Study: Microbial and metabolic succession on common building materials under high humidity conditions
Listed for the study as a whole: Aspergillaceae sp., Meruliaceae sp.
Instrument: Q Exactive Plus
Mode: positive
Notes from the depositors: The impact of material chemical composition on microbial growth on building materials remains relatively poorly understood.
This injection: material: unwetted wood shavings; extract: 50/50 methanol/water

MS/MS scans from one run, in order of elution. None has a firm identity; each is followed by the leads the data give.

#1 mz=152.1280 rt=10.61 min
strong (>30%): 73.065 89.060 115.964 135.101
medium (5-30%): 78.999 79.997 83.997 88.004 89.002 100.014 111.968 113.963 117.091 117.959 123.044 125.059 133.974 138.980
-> Tentatively 2-(2-Ethoxyethoxy)ethanol, CCOCCOCCO (C6H14O3, [M+NH4]+). Some main peaks are unassigned, so the spectrum may be mixed.

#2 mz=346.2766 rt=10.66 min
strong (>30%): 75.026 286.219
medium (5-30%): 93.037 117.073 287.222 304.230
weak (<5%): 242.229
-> Losses from the precursor: C3H6 to 304.230. Tentative formulas, best first: C19H40NO2S+ 0.29.

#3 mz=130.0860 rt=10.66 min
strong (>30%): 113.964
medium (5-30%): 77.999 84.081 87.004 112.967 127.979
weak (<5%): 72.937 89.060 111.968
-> Composition C6H12NO2+; not identified further. Some main peaks are unassigned, so the spectrum may be mixed.

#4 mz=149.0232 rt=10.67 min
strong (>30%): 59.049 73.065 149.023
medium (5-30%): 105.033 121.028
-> Best ion formula, uncertain: C8H5O3+. Possibly formed in the source. Some main peaks are unassigned, so the spectrum may be mixed.

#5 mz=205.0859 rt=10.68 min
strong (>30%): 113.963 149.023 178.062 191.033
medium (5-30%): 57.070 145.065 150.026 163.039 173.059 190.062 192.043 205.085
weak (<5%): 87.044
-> Likely formula C12H12O3 ([M+H]+, ion C12H13O3+). Confidence 0.72.
Chance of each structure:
Monobutyl phthalate, CCCCOC(=O)c1ccccc1C(=O)O as [M+H-H2O]+ 15%
Diethyl phthalate, CCOC(=O)c1ccccc1C(=O)OCC as [M+H-H2O]+ 4%
4-(3-methylbut-2-enoyl)benzoic acid, CC(C)=CC(=O)c1ccc(C(=O)O)cc1 as [M+H]+ 3%
not listed 78%
Assigned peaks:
205.085 = C12H13O3+ precursor
178.062 = C10H10O3+•
173.059 = C11H9O2+ loss of CH4O
163.039 = C9H7O3+ loss of C3H6
149.023 = C8H5O3+ loss of C4H8
145.065 = C10H9O+ loss of C2H4O2
87.044 = C4H7O2+
57.070 = C4H9+

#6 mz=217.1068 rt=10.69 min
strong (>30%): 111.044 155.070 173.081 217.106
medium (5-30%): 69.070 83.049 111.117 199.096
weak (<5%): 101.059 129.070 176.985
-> [M+H]+ of C10H16O5; a weak lead is Lactone G (AA-DEG), O=C1CCCCC(=O)OCCOCCO1 or something close to it. Confidence 0.66.
Chance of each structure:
Lactone G (AA-DEG), O=C1CCCCC(=O)OCCOCCO1 as [M+H]+ 47%
bis(2-hydroxyethyl) hexanedioate, O=C(CCCCC(=O)OCCO)OCCO as [M+H-H2O]+ 7%
6-[2-(2-hydroxyethoxy)ethoxy]-6-oxohexanoic acid, O=C(O)CCCCC(=O)OCCOCCO as [M+H-H2O]+ 6%
not listed 40%
Assigned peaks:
217.106 = C10H17O5+ precursor
199.096 = C10H15O4+ loss of H2O
173.081 = C8H13O4+ loss of C2H4O
155.070 = C8H11O3+ loss of C2H6O2
111.117 = C8H15+
111.044 = C6H7O2+
101.059 = C5H9O2+
83.049 = C5H7O+
69.070 = C5H9+

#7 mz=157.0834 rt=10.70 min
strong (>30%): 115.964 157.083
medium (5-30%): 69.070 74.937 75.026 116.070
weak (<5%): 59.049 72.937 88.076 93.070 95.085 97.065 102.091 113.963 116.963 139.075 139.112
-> Best ion formula, uncertain: C6H14NaO3+. The call may need more than this one scan.

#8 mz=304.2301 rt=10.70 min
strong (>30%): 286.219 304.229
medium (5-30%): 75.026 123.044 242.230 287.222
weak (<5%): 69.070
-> Losses from the precursor: H2O to 286.219. Tentative formulas, best first: C16H34NO2S+ 0.47.

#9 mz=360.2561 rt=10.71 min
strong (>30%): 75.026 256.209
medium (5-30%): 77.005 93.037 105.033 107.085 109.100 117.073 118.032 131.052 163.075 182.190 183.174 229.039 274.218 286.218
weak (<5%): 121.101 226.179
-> Tentative formulas, best first: C19H38NO3S+ 0.80. Top candidate: [M+H]+ of C19H37NO3S. If C19H38NO3S+: main product ions: 286.218 C16H32NOS+, 256.209 C15H30NS+, 226.179 C13H24NO2+, 183.174 C12H23O+, 182.190 C12H24N+, 163.075 C10H11O2+, 131.052 C6H11OS+, 121.101 C9H13+, 118.032 C4H8NOS+, 117.073 C6H13S+, 109.100 C8H13+, 107.085 C8H11+, 105.033 C7H5O+, 93.037 C3H9OS+, 77.005 C2H5OS+, 75.026 C3H7S+.

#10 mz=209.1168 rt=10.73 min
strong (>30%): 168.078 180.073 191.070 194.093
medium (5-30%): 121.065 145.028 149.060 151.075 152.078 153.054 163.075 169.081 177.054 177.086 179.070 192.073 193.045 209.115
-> Likely formula C12H16O3 ([M+H]+, ion C12H17O3+).

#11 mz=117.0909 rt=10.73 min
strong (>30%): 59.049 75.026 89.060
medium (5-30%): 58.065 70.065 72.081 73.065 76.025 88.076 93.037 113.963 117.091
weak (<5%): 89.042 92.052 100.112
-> Losses from the precursor: C2H4 to 89.060. By mass alone: 89.060 C4H9O2+, 88.076 C4H10NO+, 72.081 C4H10N+, 70.065 C4H8N+, 59.049 C3H7O+, 58.065 C3H8N+. Often a marker: 89.060 (polyethylene glycol unit); isomers are possible.

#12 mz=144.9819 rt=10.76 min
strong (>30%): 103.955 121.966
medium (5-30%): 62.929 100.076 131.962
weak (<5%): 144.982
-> Likely inorganic or metal-containing ion. Confidence 0.80.

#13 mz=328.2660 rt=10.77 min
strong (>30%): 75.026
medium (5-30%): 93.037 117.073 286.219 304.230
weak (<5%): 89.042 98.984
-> Losses from the precursor: C3H6 to 286.219. Tentative formulas, best first: C19H38NOS+ 0.21.

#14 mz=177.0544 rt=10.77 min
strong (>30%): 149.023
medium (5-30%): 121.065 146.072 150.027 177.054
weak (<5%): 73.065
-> [M+H-H2O]+ of C10H10O4; a weak lead is Monoethyl phthalate, CCOC(=O)c1ccccc1C(=O)O or something close to it. Confidence 0.58.
Chance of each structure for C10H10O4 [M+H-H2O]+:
Monoethyl phthalate, CCOC(=O)c1ccccc1C(=O)O 10%
not listed 90%
Assigned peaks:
177.054 = C10H9O3+ precursor
149.023 = C8H5O3+ loss of C2H4
121.065 = C8H9O+ loss of C2O2

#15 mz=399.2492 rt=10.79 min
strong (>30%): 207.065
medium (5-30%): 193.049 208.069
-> Composition C18H40O7P+; not identified further. This scan alone may not settle the call.

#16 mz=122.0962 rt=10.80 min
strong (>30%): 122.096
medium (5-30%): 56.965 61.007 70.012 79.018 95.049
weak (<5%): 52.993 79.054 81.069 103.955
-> Best ion formula, uncertain: C8H12N+. The call may need more than this one scan.

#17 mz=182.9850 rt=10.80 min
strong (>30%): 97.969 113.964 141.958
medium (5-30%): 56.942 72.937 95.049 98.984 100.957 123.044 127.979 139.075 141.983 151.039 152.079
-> Likely inorganic or metal-containing ion. Confidence 0.80.

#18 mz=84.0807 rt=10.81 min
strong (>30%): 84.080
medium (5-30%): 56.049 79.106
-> Composition C5H10N+; not identified further. This scan alone may not settle the call. Confidence 0.98.
Chance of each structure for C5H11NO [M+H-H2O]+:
Prolinol, OCC1CCCN1 16%
not listed 84%
Assigned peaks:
84.080 = C5H10N+ precursor
56.049 = C3H6N+ loss of C2H4

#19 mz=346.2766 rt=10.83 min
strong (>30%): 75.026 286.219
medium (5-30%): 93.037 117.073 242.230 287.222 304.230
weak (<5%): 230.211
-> Losses from the precursor: C3H6 to 304.230. Tentative formulas, best first: C19H40NO2S+ 0.21.

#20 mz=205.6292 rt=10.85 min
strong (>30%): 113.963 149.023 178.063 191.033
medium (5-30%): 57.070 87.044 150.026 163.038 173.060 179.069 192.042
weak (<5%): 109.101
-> Unassigned.

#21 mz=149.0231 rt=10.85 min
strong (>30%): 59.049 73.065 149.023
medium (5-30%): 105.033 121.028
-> Composition C8H5O3+; not identified further. This scan alone may not settle the call. Some main peaks are unassigned, so the spectrum may be mixed.

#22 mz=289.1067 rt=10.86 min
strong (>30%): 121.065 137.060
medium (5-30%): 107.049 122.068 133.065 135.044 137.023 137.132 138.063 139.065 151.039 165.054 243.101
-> [M+H]+ of C16H16O5; a weak lead is 2',4',alpha-Trihydroxy-4-methoxydihydrochalcone, COc1ccc(CC(O)C(=O)c2ccc(O)cc2O)cc1 or something close to it. Confidence 0.51.
Chance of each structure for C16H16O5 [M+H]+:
2',4',alpha-Trihydroxy-4-methoxydihydrochalcone, COc1ccc(CC(O)C(=O)c2ccc(O)cc2O)cc1 41%
not listed 59%
Assigned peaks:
243.101 = C15H15O3+ loss of CH2O2
165.054 = C9H9O3+
151.039 = C8H7O3+
137.060 = C8H9O2+
137.023 = C7H5O3+
135.044 = C8H7O2+
133.065 = C9H9O+
121.065 = C8H9O+
107.049 = C7H7O+

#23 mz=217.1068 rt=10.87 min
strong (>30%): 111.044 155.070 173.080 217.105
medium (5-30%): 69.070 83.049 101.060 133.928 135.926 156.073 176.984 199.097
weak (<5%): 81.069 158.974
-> [M+H]+ of C10H16O5; a weak lead is Lactone G (AA-DEG), O=C1CCCCC(=O)OCCOCCO1 or something close to it. Confidence 0.66.
Chance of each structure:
Lactone G (AA-DEG), O=C1CCCCC(=O)OCCOCCO1 as [M+H]+ 46%
bis(2-hydroxyethyl) hexanedioate, O=C(CCCCC(=O)OCCO)OCCO as [M+H-H2O]+ 7%
6-[2-(2-hydroxyethoxy)ethoxy]-6-oxohexanoic acid, O=C(O)CCCCC(=O)OCCOCCO as [M+H-H2O]+ 6%
not listed 41%
Assigned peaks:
217.105 = C10H17O5+ precursor
199.097 = C10H15O4+ loss of H2O
173.080 = C8H13O4+ loss of C2H4O
155.070 = C8H11O3+ loss of C2H6O2
111.044 = C6H7O2+
101.060 = C5H9O2+
83.049 = C5H7O+
81.069 = C6H9+
69.070 = C5H9+

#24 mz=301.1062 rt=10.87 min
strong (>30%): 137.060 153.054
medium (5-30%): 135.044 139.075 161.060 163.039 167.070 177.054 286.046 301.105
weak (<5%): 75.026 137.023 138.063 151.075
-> [M+H]+ of C17H16O5; a weak lead is 4-Hydroxyhomopterocarpin, COc1ccc2c(c1)OC1c3ccc(OC)c(O)c3OCC21 or something close to it. Confidence 0.50.
Assigned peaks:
301.105 = C17H17O5+ precursor
177.054 = C10H9O3+
167.070 = C9H11O3+
163.039 = C9H7O3+
161.060 = C10H9O2+
153.054 = C8H9O3+
151.075 = C9H11O2+
139.075 = C8H11O2+
137.060 = C8H9O2+
137.023 = C7H5O3+
135.044 = C8H7O2+

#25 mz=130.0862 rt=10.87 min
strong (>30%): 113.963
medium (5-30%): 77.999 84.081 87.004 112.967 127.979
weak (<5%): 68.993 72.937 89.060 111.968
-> Composition C6H12NO2+; not identified further. Some main peaks are unassigned, so the spectrum may be mixed.
